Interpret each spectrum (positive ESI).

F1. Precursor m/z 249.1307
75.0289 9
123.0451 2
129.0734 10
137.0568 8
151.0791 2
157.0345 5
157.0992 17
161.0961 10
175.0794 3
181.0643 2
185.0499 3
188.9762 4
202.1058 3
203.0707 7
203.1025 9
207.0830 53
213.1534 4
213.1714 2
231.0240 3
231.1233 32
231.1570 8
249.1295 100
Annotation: Ion formula probably C15H21OS+. The call may need more than this one scan. Elutes at 787 s.

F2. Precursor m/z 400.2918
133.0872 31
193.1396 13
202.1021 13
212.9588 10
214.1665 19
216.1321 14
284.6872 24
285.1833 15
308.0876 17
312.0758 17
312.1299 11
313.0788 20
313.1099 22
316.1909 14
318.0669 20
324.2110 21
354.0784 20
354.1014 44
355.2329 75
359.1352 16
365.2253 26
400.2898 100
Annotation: Precursor loses C2H7N to 355.2329. No confident formula. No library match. Elutes at 787 s.

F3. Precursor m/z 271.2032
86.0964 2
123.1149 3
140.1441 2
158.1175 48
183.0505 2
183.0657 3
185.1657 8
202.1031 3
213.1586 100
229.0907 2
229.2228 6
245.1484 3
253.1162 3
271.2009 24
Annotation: Ion C14H27N2O3+, likely [M+H]+ of C14H26N2O3; structure open. Elutes at 787 s.
Fragment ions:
158.1175: C8H16NO2+ (loss of C6H11NO)
185.1657: C10H21N2O+ (loss of C4H6O2)
213.1586: C11H21N2O2+ (loss of C3H6O)
271.2009: C14H27N2O3+ (precursor)

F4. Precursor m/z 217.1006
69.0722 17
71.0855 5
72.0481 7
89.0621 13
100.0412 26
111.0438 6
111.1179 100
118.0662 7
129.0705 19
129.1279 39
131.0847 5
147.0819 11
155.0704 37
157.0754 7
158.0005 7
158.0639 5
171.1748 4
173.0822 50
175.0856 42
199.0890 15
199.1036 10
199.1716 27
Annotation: Fragments with one fitting formula: 129.0705 C10H9+, 111.1179 C8H15+, 100.0412 C4H6NO2+, 71.0855 C5H11+. No confident formula. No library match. Elutes at 794 s.

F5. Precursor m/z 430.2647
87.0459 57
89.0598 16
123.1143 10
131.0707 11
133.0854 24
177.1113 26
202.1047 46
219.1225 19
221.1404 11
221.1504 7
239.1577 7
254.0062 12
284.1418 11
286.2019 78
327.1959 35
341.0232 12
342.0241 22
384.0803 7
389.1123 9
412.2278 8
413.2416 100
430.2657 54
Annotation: Precursor loses NH3 to 413.2416. Fragments with one fitting formula: 89.0598 C4H9O2+, 87.0459 C4H7O2+. Commonly read as 89.0598 (polyethylene glycol unit), though other structures fit. No confident formula. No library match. Elutes at 796 s.

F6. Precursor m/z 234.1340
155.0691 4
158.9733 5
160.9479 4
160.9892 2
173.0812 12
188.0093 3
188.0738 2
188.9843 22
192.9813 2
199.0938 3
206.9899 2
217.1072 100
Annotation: Precursor loses NH3 to 217.1072. Candidate ion formulas, none certain: C10H20NO5+, score 0.64. The first would be C10H19NO5 as [M+H]+. Under C10H20NO5+: fragments: 217.1072 C10H17O5+, 173.0812 C8H13O4+, 155.0691 C8H11O3+. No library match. Elutes at 802 s.

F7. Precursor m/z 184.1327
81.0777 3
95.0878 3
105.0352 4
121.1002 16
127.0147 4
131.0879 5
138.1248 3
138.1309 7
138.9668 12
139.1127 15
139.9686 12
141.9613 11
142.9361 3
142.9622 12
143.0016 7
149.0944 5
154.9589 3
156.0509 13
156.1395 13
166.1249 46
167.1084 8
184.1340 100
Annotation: Ion C10H18NO2+, likely [M+H]+ of C10H17NO2; structure open. Elutes at 797 s.

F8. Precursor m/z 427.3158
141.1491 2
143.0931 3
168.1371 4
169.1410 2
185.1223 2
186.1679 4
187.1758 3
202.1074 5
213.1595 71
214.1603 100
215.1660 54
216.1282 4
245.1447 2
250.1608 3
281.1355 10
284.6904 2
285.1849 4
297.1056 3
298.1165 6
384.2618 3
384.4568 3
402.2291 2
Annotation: The ion at 214.1603 would be the monomer if this is a proton-bound dimer. Candidate ion formulas, none certain: C23H43N2O5+, score 0.29. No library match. Elutes at 792 s.

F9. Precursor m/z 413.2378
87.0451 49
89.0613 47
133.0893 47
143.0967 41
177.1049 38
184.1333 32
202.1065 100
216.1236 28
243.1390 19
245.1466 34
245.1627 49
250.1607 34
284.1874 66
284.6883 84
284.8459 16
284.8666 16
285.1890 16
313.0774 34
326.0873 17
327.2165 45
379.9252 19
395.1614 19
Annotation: Fragments with one fitting formula: 89.0613 C4H9O2+, 87.0451 C4H7O2+. Commonly read as 89.0613 (polyethylene glycol unit), though other structures fit. No confident formula. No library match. Elutes at 793 s.

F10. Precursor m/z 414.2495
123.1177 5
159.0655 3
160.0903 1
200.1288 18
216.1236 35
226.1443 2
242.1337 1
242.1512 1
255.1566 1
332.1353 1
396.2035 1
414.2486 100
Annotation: Ion formula probably C21H36NO7+. Elutes at 786 s.
Fragment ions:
123.1177: C9H15+
159.0655: C7H11O4+
200.1288: C10H18NO3+
216.1236: C10H18NO4+ (loss of C11H18O3)
226.1443: C12H20NO3+ (loss of C9H16O4)
414.2486: C21H36NO7+ (precursor)

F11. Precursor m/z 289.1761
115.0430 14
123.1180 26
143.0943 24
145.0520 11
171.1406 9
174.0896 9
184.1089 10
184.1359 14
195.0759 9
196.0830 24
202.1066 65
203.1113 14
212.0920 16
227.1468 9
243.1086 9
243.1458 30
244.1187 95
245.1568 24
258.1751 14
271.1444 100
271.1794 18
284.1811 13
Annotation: Precursor loses C2H7N to 244.1187. Fragments with one fitting formula: 123.1180 C9H15+. Candidate ion formulas, none certain: C13H25N2O5+, score 0.16. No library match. Elutes at 799 s.

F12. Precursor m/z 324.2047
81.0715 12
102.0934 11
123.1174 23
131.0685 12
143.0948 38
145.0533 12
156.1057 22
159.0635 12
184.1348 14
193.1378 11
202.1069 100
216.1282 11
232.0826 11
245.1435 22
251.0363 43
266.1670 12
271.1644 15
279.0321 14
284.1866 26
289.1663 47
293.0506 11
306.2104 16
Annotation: Fragments with one fitting formula: 123.1174 C9H15+, 81.0715 C6H9+. No confident formula. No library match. Elutes at 797 s.

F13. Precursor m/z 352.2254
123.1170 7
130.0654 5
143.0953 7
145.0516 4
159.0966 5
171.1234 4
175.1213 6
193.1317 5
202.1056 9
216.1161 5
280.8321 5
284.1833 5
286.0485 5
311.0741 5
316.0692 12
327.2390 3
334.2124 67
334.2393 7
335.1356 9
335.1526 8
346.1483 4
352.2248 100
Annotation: Candidate ion formulas, none certain: C16H35NO5P+, score 0.33. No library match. Elutes at 799 s.

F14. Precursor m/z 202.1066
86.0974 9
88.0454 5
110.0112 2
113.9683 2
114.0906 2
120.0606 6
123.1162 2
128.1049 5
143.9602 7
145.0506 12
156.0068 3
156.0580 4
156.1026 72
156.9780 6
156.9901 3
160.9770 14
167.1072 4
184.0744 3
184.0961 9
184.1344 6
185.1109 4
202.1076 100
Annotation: Ion C9H16NO4+, likely [M+H]+ of C9H15NO4; structure open. Likely class: Carboxylic acids and derivatives. Elutes at 789 s.
Fragment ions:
86.0974: C5H12N+ (loss of C4H4O4)
145.0506: C6H9O4+ (loss of C3H7N)
156.1026: C8H14NO2+ (loss of CH2O2)
184.0961: C9H14NO3+ (loss of H2O)
202.1076: C9H16NO4+ (precursor)

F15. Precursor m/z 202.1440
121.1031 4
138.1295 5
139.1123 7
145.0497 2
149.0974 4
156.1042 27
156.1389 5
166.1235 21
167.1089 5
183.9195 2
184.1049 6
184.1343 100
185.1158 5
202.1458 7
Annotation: Ion C10H20NO3+, likely [M+H]+ of C10H19NO3; structure open. Elutes at 795 s.
Candidates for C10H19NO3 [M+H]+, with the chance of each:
4-amino-5-oxodecanoic acid, CCCCCC(=O)C(N)CCC(=O)O: 24%
8(S)-Amino-2(R)-methyl-7-oxononanoic acid, CC(N)C(=O)CCCCC(C)C(=O)O: 4%
other: 72%
Fragment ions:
138.1295: C9H16N+ (loss of CH2O2 + H2O)
139.1123: C9H15O+ (loss of CH5NO2)
149.0974: C10H13O+ (loss of 2 H2O + NH3)
156.1389: C9H18NO+ (loss of CH2O2)
166.1235: C10H16NO+ (loss of 2 H2O)
184.1343: C10H18NO2+ (loss of H2O)
202.1458: C10H20NO3+ (precursor)

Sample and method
Instrument: TripleTOF 5600
Run type: pooled QC
Method: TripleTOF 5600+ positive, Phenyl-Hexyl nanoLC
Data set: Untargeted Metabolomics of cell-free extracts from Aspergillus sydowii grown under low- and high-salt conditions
